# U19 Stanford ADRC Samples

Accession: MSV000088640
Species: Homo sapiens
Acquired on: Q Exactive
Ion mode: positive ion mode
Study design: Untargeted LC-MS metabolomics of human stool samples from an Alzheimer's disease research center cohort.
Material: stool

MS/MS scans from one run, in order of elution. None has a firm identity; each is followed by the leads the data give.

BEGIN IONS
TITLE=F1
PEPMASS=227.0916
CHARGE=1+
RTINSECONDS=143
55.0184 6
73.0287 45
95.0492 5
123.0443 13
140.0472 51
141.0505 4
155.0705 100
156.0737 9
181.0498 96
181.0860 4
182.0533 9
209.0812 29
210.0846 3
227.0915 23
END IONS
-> [M+H]+ of C11H14O5, probably COc1cc(C(=O)CCO)cc(OC)c1O. Class: Organooxygen compounds. Confidence 0.73.
Assigned peaks: m/z 55.0184 C3H3O+ loss of C8H12O4 | m/z 73.0287 C3H5O2+ loss of C8H10O3 | m/z 95.0492 C6H7O+ loss of C5H8O4 | m/z 123.0443 C7H7O2+ loss of C4H8O3 | m/z 140.0472 C7H8O3+• | m/z 155.0705 C8H11O3+ (*c1cc(OC)c(O)c(OC)c1) | m/z 181.0498 C9H9O4+ loss of C2H6O | m/z 209.0812 C11H13O4+ loss of H2O | m/z 227.0915 C11H15O5+ (precursor)
Chance of each structure for C11H14O5 [M+H]+: COc1cc(C(=O)CCO)cc(OC)c1O: 0.73 | not listed: 0.27

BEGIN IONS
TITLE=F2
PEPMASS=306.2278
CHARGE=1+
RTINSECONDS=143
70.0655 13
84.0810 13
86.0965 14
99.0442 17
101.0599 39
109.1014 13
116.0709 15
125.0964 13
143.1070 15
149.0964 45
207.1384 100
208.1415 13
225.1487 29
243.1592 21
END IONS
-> Likely formula C15H28O5 ([M+NH4]+, ion C15H32NO5+). Confidence 0.84.
Assigned peaks: m/z 99.0442 C5H7O2+ | m/z 101.0599 C5H9O2+ | m/z 109.1014 C8H13+ loss of C7H19NO5 | m/z 125.0964 C8H13O+ loss of C7H19NO4 | m/z 143.1070 C8H15O2+ loss of C7H17NO3 | m/z 149.0964 C10H13O+ loss of C5H19NO4 | m/z 207.1384 C13H19O2+ loss of C2H13NO3 | m/z 225.1487 C13H21O3+ loss of C2H11NO2 | m/z 243.1592 C13H23O4+ loss of C2H9NO

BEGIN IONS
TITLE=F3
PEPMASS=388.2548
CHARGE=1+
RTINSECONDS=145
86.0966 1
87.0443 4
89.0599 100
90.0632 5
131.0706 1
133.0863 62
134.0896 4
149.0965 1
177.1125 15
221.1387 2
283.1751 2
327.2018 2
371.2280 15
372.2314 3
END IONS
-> [M+NH4]+ of C16H34O9, probably Octaethylene glycol, OCCOCCOCCOCCOCCOCCOCCOCCO. Confidence 0.90.
Assigned peaks: m/z 89.0599 C4H9O2+ (*CCOCCO) | m/z 133.0863 C6H13O3+ (*CCOCCOCCO) | m/z 177.1125 C8H17O4+ (*CCOCCOCCOCCO) | m/z 371.2280 C16H35O9+ loss of NH3
Chance of each structure for C16H34O9 [M+NH4]+: Octaethylene glycol, OCCOCCOCCOCCOCCOCCOCCOCCO: 0.90 | not listed: 0.10

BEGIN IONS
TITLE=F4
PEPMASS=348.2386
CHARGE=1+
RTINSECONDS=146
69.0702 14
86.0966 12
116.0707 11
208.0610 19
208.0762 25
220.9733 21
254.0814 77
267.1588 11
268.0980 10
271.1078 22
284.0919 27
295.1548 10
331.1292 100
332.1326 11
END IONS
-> Ion formula probably C17H34NO6+. This scan alone may not settle the call. Some main peaks are unassigned, so the spectrum may be mixed.

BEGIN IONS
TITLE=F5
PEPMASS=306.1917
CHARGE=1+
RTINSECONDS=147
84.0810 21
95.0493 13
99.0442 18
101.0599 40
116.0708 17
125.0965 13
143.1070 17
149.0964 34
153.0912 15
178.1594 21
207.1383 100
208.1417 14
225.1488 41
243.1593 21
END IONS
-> Ion formula probably C14H28NO6+. Confidence 0.61.
Assigned peaks: m/z 95.0493 C6H7O+ | m/z 99.0442 C5H7O2+ | m/z 101.0599 C5H9O2+ | m/z 125.0965 C8H13O+ loss of C6H15NO5 | m/z 143.1070 C8H15O2+ loss of C6H13NO4 | m/z 149.0964 C10H13O+ loss of C4H15NO5 | m/z 153.0912 C9H13O2+ loss of C5H15NO4 | m/z 178.1594 C12H20N+ loss of C2H8O6 | m/z 207.1383 C13H19O2+ loss of CH9NO4 | m/z 225.1488 C13H21O3+ loss of CH7NO3 | m/z 243.1593 C13H23O4+ loss of CH5NO2

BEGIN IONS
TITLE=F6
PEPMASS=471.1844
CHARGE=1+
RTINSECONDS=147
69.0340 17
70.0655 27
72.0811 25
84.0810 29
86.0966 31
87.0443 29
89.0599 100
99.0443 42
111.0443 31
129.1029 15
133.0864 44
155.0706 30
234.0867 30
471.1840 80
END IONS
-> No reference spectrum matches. Ranked ion formulas (unconfirmed): C18H27N6O9+ (score 0.11, explains 96%). Small ions: 155.0706 C8H11O3+, 133.0864 C6H13O3+, 129.1029 C6H13N2O+, 111.0443 C6H7O2+, 99.0443 C5H7O2+, 89.0599 C4H9O2+, 87.0443 C4H7O2+, 86.0966 C5H12N+, 84.0810 C5H10N+, 72.0811 C4H10N+, 70.0655 C4H8N+, 69.0340 C4H5O+. Often a marker: 133.0864 (polyethylene glycol unit), 89.0599 (polyethylene glycol unit), 86.0966 (leucine or isoleucine immonium); isomers are possible.

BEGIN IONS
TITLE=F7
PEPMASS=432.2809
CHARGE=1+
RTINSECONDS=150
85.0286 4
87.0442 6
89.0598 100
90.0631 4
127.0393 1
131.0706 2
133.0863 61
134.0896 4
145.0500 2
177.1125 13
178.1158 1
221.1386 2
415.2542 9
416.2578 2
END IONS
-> [M+NH4]+ of C18H38O10, probably Nonaethylene glycol, OCCOCCOCCOCCOCCOCCOCCOCCOCCO. Class: Organooxygen compounds. Confidence 0.88.
Assigned peaks: m/z 87.0442 C4H7O2+ | m/z 89.0598 C4H9O2+ (*CCOCCO) | m/z 133.0863 C6H13O3+ (*CCOCCOCCO) | m/z 177.1125 C8H17O4+ (*CCOCCOCCOCCO) | m/z 415.2542 C18H39O10+ loss of NH3
Chance of each structure for C18H38O10 [M+NH4]+: Nonaethylene glycol, OCCOCCOCCOCCOCCOCCOCCOCCOCCO: 0.88 | not listed: 0.12

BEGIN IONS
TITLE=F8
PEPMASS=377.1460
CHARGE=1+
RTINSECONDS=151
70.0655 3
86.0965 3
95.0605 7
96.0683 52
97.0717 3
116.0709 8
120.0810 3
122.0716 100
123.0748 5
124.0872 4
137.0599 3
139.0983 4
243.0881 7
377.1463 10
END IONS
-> Tentatively Riboflavin, Cc1cc2nc3c(=O)[nH]c(=O)nc-3n(CC(O)C(O)C(O)CO)c2cc1C (C17H20N4O6, [M+H]+). Class: Pteridines and derivatives. This scan alone may not settle the call. Confidence 0.56.
Assigned peaks: m/z 95.0605 C5H7N2+ | m/z 116.0709 C5H10NO2+ | m/z 122.0716 C6H8N3+ | m/z 243.0881 C12H11N4O2+ loss of C5H10O4 | m/z 377.1463 C17H21N4O6+ (precursor)
Chance of each structure for C17H20N4O6 [M+H]+: Riboflavin, Cc1cc2nc3c(=O)[nH]c(=O)nc-3n(CC(O)C(O)C(O)CO)c2cc1C: 0.56 | Cc1cc2nc3[nH]c(=O)n(CC(O)C(O)C(O)CO)c(=O)c3nc2cc1C: 0.09 | Cc1cccc2c1nc1c(=O)n(C)c(=O)nc-1n2CC(O)C(O)C(O)CO: 0.07 | Cc1cc2nc(-c3nnco3)c(=O)n(CC(O)C(O)C(O)CO)c2cc1C: 0.07 | not listed: 0.21

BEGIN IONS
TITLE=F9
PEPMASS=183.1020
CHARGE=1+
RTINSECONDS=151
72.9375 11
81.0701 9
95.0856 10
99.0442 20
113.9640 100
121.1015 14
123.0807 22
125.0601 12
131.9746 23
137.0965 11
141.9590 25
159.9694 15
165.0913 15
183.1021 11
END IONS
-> Likely formula C10H14O3 ([M+H]+, ion C10H15O3+). Some main peaks are unassigned, so the spectrum may be mixed.

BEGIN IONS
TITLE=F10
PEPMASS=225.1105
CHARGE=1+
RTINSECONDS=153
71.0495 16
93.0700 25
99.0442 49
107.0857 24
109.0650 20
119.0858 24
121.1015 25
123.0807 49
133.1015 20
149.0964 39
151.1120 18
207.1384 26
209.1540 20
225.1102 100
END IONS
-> Ion formula probably C10H18NaO4+. The call may need more than this one scan. Confidence 0.66.
Assigned peaks: m/z 71.0495 C4H7O+ loss of C6H11NaO3 | m/z 93.0700 C7H9+ loss of C3H9NaO4 | m/z 99.0442 C5H7O2+ loss of C5H11NaO2 | m/z 107.0857 C8H11+ loss of C2H7NaO4 | m/z 109.0650 C7H9O+ loss of C3H9NaO3 | m/z 119.0858 C9H11+ loss of CH7NaO4 | m/z 121.1015 C9H13+ loss of CH5NaO4 | m/z 123.0807 C8H11O+ loss of C2H7NaO3 | m/z 133.1015 C10H13+ loss of H5NaO4 | m/z 149.0964 C10H13O+ loss of H5NaO3 | m/z 151.1120 C10H15O+ loss of H3NaO3 | m/z 225.1102 C10H18NaO4+ (precursor)

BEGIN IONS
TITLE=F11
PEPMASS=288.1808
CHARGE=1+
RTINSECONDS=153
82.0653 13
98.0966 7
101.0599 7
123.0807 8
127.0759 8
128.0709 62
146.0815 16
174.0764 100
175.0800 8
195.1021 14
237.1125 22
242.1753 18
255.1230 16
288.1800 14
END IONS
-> Likely formula C14H25NO5 ([M+H]+, ion C14H26NO5+). Class: Carboxylic acids and derivatives. Confidence 0.84.
Assigned peaks: m/z 82.0653 C5H8N+ | m/z 98.0966 C6H12N+ loss of C8H14O5 | m/z 101.0599 C5H9O2+ loss of C9H17NO3 | m/z 123.0807 C8H11O+ loss of C6H15NO4 | m/z 127.0759 C7H11O2+ loss of C7H15NO3 | m/z 128.0709 C6H10NO2+ loss of C8H16O3 | m/z 146.0815 C6H12NO3+ loss of C8H14O2 | m/z 174.0764 C7H12NO4+ loss of C7H14O | m/z 195.1021 C11H15O3+ loss of C3H11NO2 | m/z 242.1753 C13H24NO3+ loss of CH2O2 | m/z 288.1800 C14H26NO5+ (precursor)

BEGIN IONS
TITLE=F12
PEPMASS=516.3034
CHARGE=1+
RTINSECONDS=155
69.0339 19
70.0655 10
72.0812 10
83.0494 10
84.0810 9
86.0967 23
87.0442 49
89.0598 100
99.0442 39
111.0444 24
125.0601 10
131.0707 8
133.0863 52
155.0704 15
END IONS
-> Ion formula probably C22H46NO12+. Confidence 0.69.
Assigned peaks: m/z 69.0339 C4H5O+ | m/z 83.0494 C5H7O+ | m/z 87.0442 C4H7O2+ | m/z 89.0598 C4H9O2+ | m/z 99.0442 C5H7O2+ | m/z 111.0444 C6H7O2+ | m/z 125.0601 C7H9O2+ | m/z 131.0707 C6H11O3+ | m/z 133.0863 C6H13O3+ | m/z 155.0704 C8H11O3+

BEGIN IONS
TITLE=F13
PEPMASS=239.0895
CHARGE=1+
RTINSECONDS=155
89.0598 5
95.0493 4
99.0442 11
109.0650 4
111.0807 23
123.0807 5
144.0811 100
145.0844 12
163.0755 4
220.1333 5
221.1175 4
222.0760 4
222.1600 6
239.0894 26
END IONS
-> The ion is C10H16NaO5+. This ion alone may not settle the call. Some main peaks are unassigned, so the spectrum may be mixed.

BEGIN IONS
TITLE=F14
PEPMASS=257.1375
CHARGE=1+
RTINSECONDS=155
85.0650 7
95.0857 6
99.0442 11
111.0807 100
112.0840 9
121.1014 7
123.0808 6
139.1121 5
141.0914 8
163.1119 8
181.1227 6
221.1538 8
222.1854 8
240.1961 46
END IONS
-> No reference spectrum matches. Formula: undetermined. Precursor loses C6H10O4 to 111.0807. Small ions: 163.1119 C11H15O+, 141.0914 C8H13O2+, 139.1121 C9H15O+, 123.0808 C8H11O+, 121.1014 C9H13+, 111.0807 C7H11O+, 99.0442 C5H7O2+, 95.0857 C7H11+, 85.0650 C5H9O+.

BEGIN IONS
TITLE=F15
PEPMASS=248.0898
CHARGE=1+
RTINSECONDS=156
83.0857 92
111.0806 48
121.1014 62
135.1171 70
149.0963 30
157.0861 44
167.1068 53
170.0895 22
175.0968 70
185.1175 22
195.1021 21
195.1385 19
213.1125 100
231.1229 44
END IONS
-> Ion formula probably C11H15NNaO4+. This ion alone may not settle the call. Confidence 0.85.
Assigned peaks: m/z 83.0857 C6H11+ loss of C5H4NNaO4 | m/z 111.0806 C7H11O+ loss of C4H4NNaO3 | m/z 121.1014 C9H13+ loss of C2H2NNaO4 | m/z 135.1171 C10H15+ loss of CNNaO4 | m/z 149.0963 C10H13O+ loss of CH2NNaO3 | m/z 157.0861 C8H13O3+ loss of C3H2NNaO | m/z 167.1068 C10H15O2+ loss of CNNaO2 | m/z 195.1021 C11H15O3+ loss of NNaO

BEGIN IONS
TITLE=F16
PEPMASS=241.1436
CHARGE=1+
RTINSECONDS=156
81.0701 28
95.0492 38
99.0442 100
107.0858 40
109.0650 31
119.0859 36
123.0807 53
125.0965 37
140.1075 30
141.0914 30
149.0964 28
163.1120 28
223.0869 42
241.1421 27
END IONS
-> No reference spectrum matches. Formula: undetermined. Small ions: 163.1120 C11H15O+, 149.0964 C10H13O+, 141.0914 C8H13O2+, 125.0965 C8H13O+, 123.0807 C8H11O+, 119.0859 C9H11+, 109.0650 C7H9O+, 107.0858 C8H11+, 99.0442 C5H7O2+, 95.0492 C6H7O+, 81.0701 C6H9+.

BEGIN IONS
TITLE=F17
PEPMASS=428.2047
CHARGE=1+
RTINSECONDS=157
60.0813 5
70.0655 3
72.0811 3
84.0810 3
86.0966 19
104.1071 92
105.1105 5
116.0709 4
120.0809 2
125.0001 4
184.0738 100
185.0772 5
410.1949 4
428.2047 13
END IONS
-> Likely the lipid LPC 9:1;O2 (C17H34NO9P, [M+H]+). Confidence 0.78.
Assigned peaks: m/z 60.0813 C3H10N+ | m/z 86.0966 C5H12N+ | m/z 104.1071 C5H14NO+ | m/z 125.0001 C2H6O4P+ | m/z 184.0738 C5H15NO4P+ | m/z 428.2047 C17H35NO9P+ (precursor)

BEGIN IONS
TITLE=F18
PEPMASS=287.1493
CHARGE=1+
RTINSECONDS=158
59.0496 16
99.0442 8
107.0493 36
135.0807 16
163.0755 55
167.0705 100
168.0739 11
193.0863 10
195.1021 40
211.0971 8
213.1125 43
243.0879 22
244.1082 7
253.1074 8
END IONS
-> Likely formula C14H22O6 ([M+H]+, ion C14H23O6+). Confidence 0.84.
Assigned peaks: m/z 59.0496 C3H7O+ | m/z 99.0442 C5H7O2+ loss of C9H16O4 | m/z 107.0493 C7H7O+ loss of C7H16O5 | m/z 135.0807 C9H11O+ loss of C5H12O5 | m/z 167.0705 C9H11O3+ loss of C5H12O3 | m/z 193.0863 C11H13O3+ loss of C3H10O3 | m/z 195.1021 C11H15O3+ loss of C3H8O3 | m/z 211.0971 C11H15O4+ loss of C3H8O2 | m/z 213.1125 C11H17O4+ loss of C3H6O2 | m/z 253.1074 C13H17O5+ loss of CH6O
Chance of each structure for C14H22O6 [M+H]+: COc1cc(CCCO)cc(OC)c1OC(CO)CO: 0.13 | not listed: 0.87

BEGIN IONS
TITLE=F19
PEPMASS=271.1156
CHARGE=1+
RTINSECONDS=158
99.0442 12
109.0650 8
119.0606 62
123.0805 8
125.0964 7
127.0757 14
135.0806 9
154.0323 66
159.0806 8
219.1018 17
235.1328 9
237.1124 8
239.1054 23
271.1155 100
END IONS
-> The ion is C11H20NaO6+. This ion alone may not settle the call. Some main peaks are unassigned, so the spectrum may be mixed.

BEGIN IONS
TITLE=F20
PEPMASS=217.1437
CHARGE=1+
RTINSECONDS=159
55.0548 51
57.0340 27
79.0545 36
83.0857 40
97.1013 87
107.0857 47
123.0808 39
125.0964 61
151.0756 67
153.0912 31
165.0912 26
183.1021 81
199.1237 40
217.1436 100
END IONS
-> Tentatively the lipid MG 8:1 (C11H20O4, [M+H]+). Confidence 0.55.
Assigned peaks: m/z 55.0548 C4H7+ loss of C7H14O4 | m/z 57.0340 C3H5O+ loss of C8H16O3 | m/z 79.0545 C6H7+ loss of C5H14O4 | m/z 83.0857 C6H11+ loss of C5H10O4 | m/z 97.1013 C7H13+ loss of C4H8O4 | m/z 107.0857 C8H11+ loss of C3H10O4 | m/z 123.0808 C8H11O+ loss of C3H10O3 | m/z 125.0964 C8H13O+ loss of C3H8O3 | m/z 151.0756 C9H11O2+ loss of C2H10O2 | m/z 153.0912 C9H13O2+ loss of C2H8O2 | m/z 165.0912 C10H13O2+ loss of CH8O2 | m/z 183.1021 C10H15O3+ loss of CH6O | m/z 217.1436 C11H21O4+ (precursor)

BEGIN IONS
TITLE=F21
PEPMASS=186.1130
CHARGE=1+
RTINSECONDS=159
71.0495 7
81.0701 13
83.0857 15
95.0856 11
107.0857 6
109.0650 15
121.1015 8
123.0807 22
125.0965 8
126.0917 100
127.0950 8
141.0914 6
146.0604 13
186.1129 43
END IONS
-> The ion is C9H16NO3+. This scan alone may not settle the call. Confidence 0.98.
Assigned peaks: m/z 71.0495 C4H7O+ loss of C5H9NO2 | m/z 81.0701 C6H9+ loss of C3H7NO3 | m/z 83.0857 C6H11+ loss of C3H5NO3 | m/z 95.0856 C7H11+ loss of C2H5NO3 | m/z 107.0857 C8H11+ loss of CH5NO3 | m/z 109.0650 C7H9O+ loss of C2H7NO2 | m/z 123.0807 C8H11O+ loss of CH5NO2 | m/z 125.0965 C8H13O+ loss of CH3NO2 | m/z 141.0914 C8H13O2+ loss of CH3NO | m/z 186.1129 C9H16NO3+ (precursor)

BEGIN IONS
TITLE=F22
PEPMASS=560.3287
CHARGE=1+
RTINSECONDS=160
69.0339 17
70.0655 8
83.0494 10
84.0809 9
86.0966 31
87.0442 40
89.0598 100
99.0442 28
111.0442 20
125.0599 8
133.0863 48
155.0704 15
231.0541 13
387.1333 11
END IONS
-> Ion formula probably C24H50NO13+. This scan alone may not settle the call. Confidence 0.76.
Assigned peaks: m/z 69.0339 C4H5O+ | m/z 83.0494 C5H7O+ | m/z 87.0442 C4H7O2+ | m/z 89.0598 C4H9O2+ | m/z 99.0442 C5H7O2+ | m/z 111.0442 C6H7O2+ | m/z 125.0599 C7H9O2+ | m/z 133.0863 C6H13O3+ | m/z 155.0704 C8H11O3+

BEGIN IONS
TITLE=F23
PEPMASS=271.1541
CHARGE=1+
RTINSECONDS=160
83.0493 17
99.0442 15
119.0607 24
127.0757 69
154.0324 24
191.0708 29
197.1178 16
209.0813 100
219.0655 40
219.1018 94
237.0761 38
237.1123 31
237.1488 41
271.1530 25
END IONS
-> Likely formula C14H22O5 ([M+H]+, ion C14H23O5+). Confidence 0.78.
Assigned peaks: m/z 83.0493 C5H7O+ loss of C9H16O4 | m/z 99.0442 C5H7O2+ loss of C9H16O3 | m/z 127.0757 C7H11O2+ loss of C7H12O3 | m/z 191.0708 C11H11O3+ loss of C3H12O2 | m/z 197.1178 C11H17O3+ loss of C3H6O2 | m/z 209.0813 C11H13O4+ loss of C3H10O | m/z 219.1018 C13H15O3+ loss of CH8O2 | m/z 237.1123 C13H17O4+ loss of CH6O | m/z 271.1530 C14H23O5+ (precursor)

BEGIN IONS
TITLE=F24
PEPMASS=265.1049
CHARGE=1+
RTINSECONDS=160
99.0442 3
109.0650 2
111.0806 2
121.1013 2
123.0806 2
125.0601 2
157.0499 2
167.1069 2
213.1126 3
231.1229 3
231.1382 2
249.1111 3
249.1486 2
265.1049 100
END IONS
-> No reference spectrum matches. Formula: undetermined. Small ions: 157.0499 C7H9O4+, 125.0601 C7H9O2+, 123.0806 C8H11O+, 121.1013 C9H13+, 111.0806 C7H11O+, 109.0650 C7H9O+, 99.0442 C5H7O2+.

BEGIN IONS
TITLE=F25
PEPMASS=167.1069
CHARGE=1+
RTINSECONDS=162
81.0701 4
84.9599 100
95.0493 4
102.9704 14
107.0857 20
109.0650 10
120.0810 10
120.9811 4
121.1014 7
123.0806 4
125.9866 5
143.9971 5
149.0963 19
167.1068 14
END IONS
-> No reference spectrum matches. Formula: undetermined. Precursor loses H2O to 149.0963, C2H4O2 to 107.0857. Small ions: 149.0963 C10H13O+, 121.1014 C9H13+, 120.0810 C8H10N+, 109.0650 C7H9O+, 107.0857 C8H11+.

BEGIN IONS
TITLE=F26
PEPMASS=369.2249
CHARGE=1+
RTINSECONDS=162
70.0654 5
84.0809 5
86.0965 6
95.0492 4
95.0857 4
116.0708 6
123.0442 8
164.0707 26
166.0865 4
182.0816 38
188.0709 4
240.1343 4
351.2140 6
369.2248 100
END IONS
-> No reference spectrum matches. Formula: undetermined. Precursor loses H2O to 351.2140. Small ions: 123.0442 C7H7O2+, 116.0708 C5H10NO2+, 95.0857 C7H11+, 95.0492 C6H7O+, 86.0965 C5H12N+, 84.0809 C5H10N+, 70.0654 C4H8N+. Often a marker: 86.0965 (leucine or isoleucine immonium); isomers are possible.

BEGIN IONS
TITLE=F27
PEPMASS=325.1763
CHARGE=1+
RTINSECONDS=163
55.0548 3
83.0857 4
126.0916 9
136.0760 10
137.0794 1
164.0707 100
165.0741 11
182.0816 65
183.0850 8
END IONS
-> Likely formula C16H24N2O5 ([M+H]+, ion C16H25N2O5+). This scan alone may not settle the call. Confidence 0.70.
Assigned peaks: m/z 83.0857 C6H11+ | m/z 126.0916 C7H12NO+ loss of C9H13NO4 | m/z 136.0760 C8H10NO+ loss of C8H15NO4 | m/z 164.0707 C9H10NO2+ loss of C7H15NO3 | m/z 182.0816 C9H12NO3+ loss of C7H13NO2

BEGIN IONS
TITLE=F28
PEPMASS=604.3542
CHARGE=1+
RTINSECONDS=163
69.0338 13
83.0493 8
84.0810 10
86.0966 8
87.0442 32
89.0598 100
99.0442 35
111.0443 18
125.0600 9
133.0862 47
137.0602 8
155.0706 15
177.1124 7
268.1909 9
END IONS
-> Likely formula C26H50O14 ([M+NH4]+, ion C26H54NO14+). Confidence 0.89.
Assigned peaks: m/z 69.0338 C4H5O+ | m/z 83.0493 C5H7O+ | m/z 87.0442 C4H7O2+ | m/z 89.0598 C4H9O2+ | m/z 99.0442 C5H7O2+ | m/z 111.0443 C6H7O2+ | m/z 125.0600 C7H9O2+ | m/z 133.0862 C6H13O3+ | m/z 137.0602 C8H9O2+ | m/z 155.0706 C8H11O3+ | m/z 177.1124 C8H17O4+ | m/z 268.1909 C15H26NO3+
Chance of each structure for C26H50O14 [M+NH4]+: OCCOCCOCCOCCOCCOC1COC2C(OCCOCCOCCOCCOCCO)COC12 (in silico): 0.11 | OCCOCCOCCOCCOCCOCCOC1COC2C(OCCOCCOCCOCCO)COC12 (in silico): 0.04 | not listed: 0.85

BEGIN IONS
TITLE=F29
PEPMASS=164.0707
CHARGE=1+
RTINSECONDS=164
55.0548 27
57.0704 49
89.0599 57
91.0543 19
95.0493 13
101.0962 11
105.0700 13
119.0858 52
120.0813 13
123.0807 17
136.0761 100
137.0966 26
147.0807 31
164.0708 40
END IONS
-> The ion is C9H10NO2+.
